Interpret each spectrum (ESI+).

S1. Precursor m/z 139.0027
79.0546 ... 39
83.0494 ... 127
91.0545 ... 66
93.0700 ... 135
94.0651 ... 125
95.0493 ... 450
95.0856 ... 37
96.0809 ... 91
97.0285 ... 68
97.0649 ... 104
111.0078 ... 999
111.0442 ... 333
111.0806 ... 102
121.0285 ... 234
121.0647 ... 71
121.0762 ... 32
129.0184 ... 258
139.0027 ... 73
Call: The ion is C6H3O4+. Much of the strong signal is not assigned to this ion. tR 6.3 min.

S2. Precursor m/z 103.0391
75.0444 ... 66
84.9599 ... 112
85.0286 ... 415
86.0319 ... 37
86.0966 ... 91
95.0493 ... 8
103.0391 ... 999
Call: Losses from the precursor: H2O to 85.0286, CO to 75.0444. Fragments with one fitting formula: 85.0286 C4H5O2+, 75.0444 C3H7O2+. tR 6.4 min.

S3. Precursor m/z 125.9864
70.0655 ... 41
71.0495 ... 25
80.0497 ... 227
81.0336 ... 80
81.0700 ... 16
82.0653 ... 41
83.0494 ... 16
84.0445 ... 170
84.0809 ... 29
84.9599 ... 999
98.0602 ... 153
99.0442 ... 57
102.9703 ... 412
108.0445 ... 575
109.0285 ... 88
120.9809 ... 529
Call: Reads as calcium adduct ion (CaC3H4NO2+). Estimated probability 0.65. tR 6.4 min.

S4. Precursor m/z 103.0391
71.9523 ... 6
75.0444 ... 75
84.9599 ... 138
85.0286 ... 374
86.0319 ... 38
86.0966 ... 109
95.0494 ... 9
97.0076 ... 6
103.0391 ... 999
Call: Losses from the precursor: H2O to 85.0286, CO to 75.0444. Fragments with one fitting formula: 85.0286 C4H5O2+, 75.0444 C3H7O2+. tR 6.5 min.

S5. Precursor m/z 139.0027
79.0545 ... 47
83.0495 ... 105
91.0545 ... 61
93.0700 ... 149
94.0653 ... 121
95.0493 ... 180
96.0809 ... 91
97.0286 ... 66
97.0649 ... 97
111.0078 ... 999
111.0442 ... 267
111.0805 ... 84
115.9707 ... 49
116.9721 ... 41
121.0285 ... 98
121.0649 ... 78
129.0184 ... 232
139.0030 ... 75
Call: The ion is C6H3O4+. tR 6.6 min.

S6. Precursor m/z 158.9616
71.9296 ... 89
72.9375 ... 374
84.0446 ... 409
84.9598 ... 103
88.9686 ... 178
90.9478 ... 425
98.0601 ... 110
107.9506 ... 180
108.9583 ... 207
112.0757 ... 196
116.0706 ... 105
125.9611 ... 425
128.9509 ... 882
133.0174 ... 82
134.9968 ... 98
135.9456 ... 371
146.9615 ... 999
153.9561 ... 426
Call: Reads as inorganic or metal-containing ion. Estimated probability 0.80. tR 6.7 min.

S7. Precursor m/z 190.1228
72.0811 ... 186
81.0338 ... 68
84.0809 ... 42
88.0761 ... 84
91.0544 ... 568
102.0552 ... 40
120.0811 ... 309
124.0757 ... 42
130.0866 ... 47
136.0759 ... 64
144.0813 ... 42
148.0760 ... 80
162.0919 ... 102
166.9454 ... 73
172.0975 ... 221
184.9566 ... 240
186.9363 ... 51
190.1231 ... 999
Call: Likely formula C12H15NO ([M+H]+, ion C12H16NO+). Estimated probability 0.70. tR 6.8 min.
Peak formulas, by exact mass: 190.1231 C12H16NO+ precursor | 162.0919 C10H12NO+ loss of C2H4 | 148.0760 C9H10NO+ loss of C3H6 | 144.0813 C10H10N+ loss of C2H6O | 136.0759 C8H10NO+ loss of C4H6 | 124.0757 C7H10NO+ loss of C5H6 | 120.0811 C8H10N+ loss of C4H6O | 91.0544 C7H7+ loss of C5H9NO | 88.0761 C4H10NO+ | 84.0809 C5H10N+ | 81.0338 C5H5O+ | 72.0811 C4H10N+

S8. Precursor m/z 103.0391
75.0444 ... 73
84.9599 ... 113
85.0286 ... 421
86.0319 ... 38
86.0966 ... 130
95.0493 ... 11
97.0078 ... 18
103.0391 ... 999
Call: Losses from the precursor: H2O to 85.0286, CO to 75.0444. Fragments with one fitting formula: 85.0286 C4H5O2+, 75.0444 C3H7O2+. tR 6.8 min.

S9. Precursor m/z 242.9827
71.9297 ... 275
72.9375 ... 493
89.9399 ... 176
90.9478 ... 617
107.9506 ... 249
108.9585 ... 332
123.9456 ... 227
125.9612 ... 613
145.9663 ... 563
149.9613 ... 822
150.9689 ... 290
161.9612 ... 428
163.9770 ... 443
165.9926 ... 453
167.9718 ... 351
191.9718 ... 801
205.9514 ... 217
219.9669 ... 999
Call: Reads as inorganic or metal-containing ion. Estimated probability 0.80. tR 6.8 min.

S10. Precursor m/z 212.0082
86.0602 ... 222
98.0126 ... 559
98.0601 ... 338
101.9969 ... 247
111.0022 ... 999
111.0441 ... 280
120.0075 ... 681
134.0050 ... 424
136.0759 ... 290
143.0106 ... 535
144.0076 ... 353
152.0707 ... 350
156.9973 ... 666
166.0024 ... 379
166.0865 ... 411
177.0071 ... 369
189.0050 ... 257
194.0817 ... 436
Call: Losses from the precursor: CH2O2 to 166.0024. tR 6.9 min.

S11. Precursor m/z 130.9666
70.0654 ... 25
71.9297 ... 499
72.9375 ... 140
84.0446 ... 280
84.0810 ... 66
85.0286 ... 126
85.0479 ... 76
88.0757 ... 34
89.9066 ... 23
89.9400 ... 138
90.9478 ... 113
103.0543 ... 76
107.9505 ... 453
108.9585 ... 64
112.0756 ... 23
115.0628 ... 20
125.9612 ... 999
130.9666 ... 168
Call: Reads as inorganic or metal-containing ion. Estimated probability 0.80. tR 7.0 min.

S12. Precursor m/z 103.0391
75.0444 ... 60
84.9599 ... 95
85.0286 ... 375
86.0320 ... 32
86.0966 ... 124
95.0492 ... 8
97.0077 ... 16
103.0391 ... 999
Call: Losses from the precursor: H2O to 85.0286, CO to 75.0444. Fragments with one fitting formula: 85.0286 C4H5O2+, 75.0444 C3H7O2+. tR 7.0 min.

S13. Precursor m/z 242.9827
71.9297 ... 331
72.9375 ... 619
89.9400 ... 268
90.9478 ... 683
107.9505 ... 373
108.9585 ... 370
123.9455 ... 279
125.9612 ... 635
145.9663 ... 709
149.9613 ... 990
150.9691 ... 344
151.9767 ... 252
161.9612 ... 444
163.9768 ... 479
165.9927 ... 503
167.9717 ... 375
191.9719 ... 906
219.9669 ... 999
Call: Reads as inorganic or metal-containing ion. Estimated probability 0.80. tR 7.0 min.

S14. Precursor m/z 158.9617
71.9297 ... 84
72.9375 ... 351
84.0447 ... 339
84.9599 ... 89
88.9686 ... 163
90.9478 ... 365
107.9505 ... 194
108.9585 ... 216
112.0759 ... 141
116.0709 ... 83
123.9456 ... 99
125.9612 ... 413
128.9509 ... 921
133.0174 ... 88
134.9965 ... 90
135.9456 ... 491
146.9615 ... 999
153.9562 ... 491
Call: Reads as inorganic or metal-containing ion. Estimated probability 0.80. tR 7.0 min.

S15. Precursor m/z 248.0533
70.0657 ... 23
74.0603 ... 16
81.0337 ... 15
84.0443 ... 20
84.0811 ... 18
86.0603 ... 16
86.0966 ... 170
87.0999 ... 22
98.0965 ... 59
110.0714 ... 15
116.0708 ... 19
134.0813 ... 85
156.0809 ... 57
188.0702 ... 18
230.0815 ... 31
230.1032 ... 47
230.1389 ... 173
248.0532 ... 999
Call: Tentative composition C10H11NNaO5+. Another ion of the same compound would help confirm this. tR 7.1 min.

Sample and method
Organism: Solanum lycopersicum
Instrument: Q Exactive
Study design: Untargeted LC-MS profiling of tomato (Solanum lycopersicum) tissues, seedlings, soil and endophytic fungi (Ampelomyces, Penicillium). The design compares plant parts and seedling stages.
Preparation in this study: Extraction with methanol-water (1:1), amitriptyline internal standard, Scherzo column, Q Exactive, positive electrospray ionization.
Sample metadata: extract: methanol-water (1:1); method: Scherzo column, positive ESI, Q Exactive; material: Seed
Dataset: Tomato Endophyte Positive Mode
Accession: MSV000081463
